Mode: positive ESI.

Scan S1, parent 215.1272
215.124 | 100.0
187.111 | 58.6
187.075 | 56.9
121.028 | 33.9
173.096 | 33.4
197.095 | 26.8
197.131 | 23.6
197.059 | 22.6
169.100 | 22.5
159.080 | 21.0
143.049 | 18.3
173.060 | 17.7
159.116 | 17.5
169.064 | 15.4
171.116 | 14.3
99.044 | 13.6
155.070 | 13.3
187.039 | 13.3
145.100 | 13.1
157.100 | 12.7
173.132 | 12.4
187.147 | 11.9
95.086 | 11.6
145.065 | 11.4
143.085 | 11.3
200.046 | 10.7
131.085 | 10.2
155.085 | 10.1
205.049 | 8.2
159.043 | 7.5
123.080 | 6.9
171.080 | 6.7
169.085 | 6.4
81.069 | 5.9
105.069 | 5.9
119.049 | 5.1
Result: Mass differences fit C2H6O to 169.085. Tentative composition C11H19O4+. Another ion of the same compound would help confirm this. Elutes at 5.2 min.

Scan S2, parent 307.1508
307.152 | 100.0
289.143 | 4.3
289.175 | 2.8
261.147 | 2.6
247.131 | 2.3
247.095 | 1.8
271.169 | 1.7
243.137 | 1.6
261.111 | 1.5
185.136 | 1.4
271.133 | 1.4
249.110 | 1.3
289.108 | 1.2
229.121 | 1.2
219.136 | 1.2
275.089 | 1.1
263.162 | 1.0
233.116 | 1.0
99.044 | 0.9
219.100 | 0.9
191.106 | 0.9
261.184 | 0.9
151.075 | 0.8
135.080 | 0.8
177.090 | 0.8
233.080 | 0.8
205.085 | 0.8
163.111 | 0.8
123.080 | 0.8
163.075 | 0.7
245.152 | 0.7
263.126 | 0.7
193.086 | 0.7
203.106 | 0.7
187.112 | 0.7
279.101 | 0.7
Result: Mass differences fit CO2 to 263.162. Tentative composition C15H24NaO5+. This spectrum alone may not be enough to confirm it. Elutes at 5.5 min.

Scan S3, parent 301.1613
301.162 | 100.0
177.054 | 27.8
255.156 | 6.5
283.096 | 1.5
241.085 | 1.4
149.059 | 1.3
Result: Mass differences fit CH2O2 to 255.156. Ion formula C13H26NaO6+; adduct and structure open. Another ion of the same compound would help confirm this. Elutes at 5.3 min.

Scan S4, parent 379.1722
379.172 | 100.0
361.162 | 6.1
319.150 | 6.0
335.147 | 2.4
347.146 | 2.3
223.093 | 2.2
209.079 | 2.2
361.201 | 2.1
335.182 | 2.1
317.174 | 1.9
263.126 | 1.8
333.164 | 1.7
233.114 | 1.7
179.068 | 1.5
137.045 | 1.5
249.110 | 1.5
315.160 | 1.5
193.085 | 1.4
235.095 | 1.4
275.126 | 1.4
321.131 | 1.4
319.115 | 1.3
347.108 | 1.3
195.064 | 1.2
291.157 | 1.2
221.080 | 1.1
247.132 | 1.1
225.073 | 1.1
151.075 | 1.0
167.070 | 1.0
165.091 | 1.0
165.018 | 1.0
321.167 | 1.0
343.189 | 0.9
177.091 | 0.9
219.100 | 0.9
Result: Mass differences fit H2O to 361.162, CH4O to 347.146, CO2 to 335.182, C2H4O2 to 319.150. Fragments: 347.146 C17H24NaO6+, 319.150 C16H24NaO5+, 223.093 C10H16NaO4+, 209.079 C11H13O4+. Ion C18H28NaO7+, likely [M+Na]+ of C18H28O7; structure open. Elutes at 5.3 min.

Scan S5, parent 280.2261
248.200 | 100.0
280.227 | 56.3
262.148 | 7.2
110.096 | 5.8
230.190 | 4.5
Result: Mass differences fit CH4O to 248.200. Tentative formulas, best first: C17H30NO2+, score 0.90. If right, neutral C17H29NO2, [M+H]+. If C17H30NO2+: fragment formulas: 248.200 C16H26NO+, 230.190 C16H24N+, 110.096 C7H12N+. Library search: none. Elutes at 5.4 min.

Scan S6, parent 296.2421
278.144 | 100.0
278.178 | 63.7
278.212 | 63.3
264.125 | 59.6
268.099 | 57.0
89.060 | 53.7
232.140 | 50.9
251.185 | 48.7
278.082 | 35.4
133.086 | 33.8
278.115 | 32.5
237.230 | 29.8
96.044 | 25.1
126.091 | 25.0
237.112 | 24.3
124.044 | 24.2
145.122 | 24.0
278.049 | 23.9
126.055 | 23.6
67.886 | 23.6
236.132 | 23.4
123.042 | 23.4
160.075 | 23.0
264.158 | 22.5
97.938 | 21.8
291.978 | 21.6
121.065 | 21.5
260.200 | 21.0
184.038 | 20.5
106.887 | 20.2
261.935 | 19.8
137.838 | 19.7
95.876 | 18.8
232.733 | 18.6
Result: Mass differences fit C2H7N to 251.185. Ion formula C14H34NO5+; adduct and structure open. This scan alone may not settle the call. Elutes at 5.1 min.

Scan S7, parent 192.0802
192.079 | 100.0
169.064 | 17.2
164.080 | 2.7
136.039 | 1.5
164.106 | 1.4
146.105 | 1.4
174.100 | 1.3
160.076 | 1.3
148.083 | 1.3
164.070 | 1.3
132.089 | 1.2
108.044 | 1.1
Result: No confident formula. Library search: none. Elutes at 5.4 min.

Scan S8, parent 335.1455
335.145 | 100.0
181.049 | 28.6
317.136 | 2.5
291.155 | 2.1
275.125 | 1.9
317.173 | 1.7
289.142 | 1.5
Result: Peaks explained: 291.155 C15H24NaO4+, 181.049 C9H9O4+. Ion C16H24NaO6+, likely [M+Na]+ of C16H24O6; structure open. Elutes at 5.2 min.

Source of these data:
Source given for the study: environmental samples
Instrument: LTQ Orbitrap Elite
Study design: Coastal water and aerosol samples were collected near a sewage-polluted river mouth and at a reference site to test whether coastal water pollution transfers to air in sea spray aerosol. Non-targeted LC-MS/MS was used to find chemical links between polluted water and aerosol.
Material: sea spray aerosol on filter
Data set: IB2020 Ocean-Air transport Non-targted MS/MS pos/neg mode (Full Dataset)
